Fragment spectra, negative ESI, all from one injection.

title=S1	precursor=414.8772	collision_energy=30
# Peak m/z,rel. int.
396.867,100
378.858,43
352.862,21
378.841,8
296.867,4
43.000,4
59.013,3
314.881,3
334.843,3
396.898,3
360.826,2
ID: Likely inorganic or metal-containing ion. Retention 589 s.

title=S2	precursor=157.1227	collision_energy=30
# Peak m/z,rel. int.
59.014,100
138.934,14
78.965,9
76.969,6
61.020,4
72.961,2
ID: Ion C9H17O2-, likely [M-H]- of C9H18O2; structure open. Retention 590 s.
Possible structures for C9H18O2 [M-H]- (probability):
  Heptyl acetate, CCCCCCCOC(C)=O: 0.32
  something else: 0.68

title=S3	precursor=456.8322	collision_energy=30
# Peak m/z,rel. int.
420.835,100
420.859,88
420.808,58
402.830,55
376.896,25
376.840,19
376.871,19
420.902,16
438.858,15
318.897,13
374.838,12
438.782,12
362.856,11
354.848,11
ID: Neutral losses: HCl to 420.859, 2 H2O to 420.808. No confident formula. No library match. Retention 591 s.

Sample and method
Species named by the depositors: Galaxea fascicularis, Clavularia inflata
Instrument: ABI Sciex 6600 TripleTOF
This injection: time: 72 h; treatment: control (27 °C); material: whole coral holobiont; method: HILIC, negative mode; chromatography: HILIC; ACQUITY UPLC BEH Amide (100 x 2.1mm,1.7um)
Project: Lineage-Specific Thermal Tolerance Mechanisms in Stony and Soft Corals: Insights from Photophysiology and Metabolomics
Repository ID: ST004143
